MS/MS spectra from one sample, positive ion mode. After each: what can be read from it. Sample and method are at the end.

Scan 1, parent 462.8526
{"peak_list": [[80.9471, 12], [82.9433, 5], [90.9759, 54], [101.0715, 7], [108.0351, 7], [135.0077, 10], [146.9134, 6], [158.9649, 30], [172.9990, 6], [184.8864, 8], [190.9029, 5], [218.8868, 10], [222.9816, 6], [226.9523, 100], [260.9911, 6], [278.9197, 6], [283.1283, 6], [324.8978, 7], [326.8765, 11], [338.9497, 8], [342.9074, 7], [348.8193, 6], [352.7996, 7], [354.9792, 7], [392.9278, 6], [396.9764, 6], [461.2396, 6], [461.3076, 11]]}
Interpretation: Likely inorganic or metal-containing ion. A better scan would help confirm this. Estimated probability 0.77. tR 857 s.

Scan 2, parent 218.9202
{"peak_list": [[80.9471, 21], [82.9436, 100, "CHCl2+"], [90.9753, 46, "C3HClF+"], [92.9783, 7], [100.9480, 11], [109.0378, 8], [135.0593, 10], [150.1028, 10], [150.9263, 8], [158.9679, 9], [174.0666, 6], [176.9504, 9], [203.1815, 6], [218.9203, 17, "precursor"]]}
Interpretation: Ion formula probably C3HCl2F3NaO2+. Estimated probability 0.58. tR 861 s.
Candidates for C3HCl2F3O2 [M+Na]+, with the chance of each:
dichloromethyl 2,2,2-trifluoroacetate, O=C(OC(Cl)Cl)C(F)(F)F, p=36%
something else, p=64%

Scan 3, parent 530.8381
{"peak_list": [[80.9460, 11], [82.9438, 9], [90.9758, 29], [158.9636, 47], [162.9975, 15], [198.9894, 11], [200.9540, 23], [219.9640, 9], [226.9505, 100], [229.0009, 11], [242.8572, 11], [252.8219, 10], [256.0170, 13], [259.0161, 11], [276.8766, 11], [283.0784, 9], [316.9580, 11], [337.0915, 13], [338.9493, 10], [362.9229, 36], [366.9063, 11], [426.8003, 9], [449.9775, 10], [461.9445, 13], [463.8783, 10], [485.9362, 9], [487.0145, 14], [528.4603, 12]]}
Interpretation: Likely inorganic or metal-containing ion. A better scan would help confirm this. Estimated probability 0.51. tR 863 s.

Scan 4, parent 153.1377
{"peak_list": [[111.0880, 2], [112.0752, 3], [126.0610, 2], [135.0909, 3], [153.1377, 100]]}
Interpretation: Ion formula probably C9H17N2+. tR 875 s.

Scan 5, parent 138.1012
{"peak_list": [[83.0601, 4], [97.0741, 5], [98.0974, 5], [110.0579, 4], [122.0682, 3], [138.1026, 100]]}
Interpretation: Ion formula probably C7H12N3+. A better scan would help confirm this. tR 877 s.

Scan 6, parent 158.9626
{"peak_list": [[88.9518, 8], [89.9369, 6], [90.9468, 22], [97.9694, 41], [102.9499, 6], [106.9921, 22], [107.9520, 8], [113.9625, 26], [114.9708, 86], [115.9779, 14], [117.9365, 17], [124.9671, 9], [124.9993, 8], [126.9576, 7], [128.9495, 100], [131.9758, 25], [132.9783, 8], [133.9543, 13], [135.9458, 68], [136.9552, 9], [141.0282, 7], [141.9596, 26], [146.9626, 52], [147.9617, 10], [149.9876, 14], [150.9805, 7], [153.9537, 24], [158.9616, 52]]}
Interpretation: Likely inorganic or metal-containing ion. Estimated probability 0.80. tR 899 s.

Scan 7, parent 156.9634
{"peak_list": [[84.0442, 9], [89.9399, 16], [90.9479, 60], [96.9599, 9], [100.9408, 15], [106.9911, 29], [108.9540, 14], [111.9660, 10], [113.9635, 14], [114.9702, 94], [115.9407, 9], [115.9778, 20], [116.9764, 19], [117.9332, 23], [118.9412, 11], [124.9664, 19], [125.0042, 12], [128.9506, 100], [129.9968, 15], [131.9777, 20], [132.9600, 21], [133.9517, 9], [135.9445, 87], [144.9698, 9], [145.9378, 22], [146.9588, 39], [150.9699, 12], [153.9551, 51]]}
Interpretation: Likely inorganic or metal-containing ion. Estimated probability 0.80. tR 900 s.

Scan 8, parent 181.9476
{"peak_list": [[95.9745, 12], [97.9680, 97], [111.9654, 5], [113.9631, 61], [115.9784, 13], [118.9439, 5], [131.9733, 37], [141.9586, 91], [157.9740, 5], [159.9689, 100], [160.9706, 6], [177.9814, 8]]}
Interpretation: Likely inorganic or metal-containing ion. Estimated probability 0.80. tR 900 s.

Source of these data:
Acquired on: maXis
Sample: run type: pooled QC
Data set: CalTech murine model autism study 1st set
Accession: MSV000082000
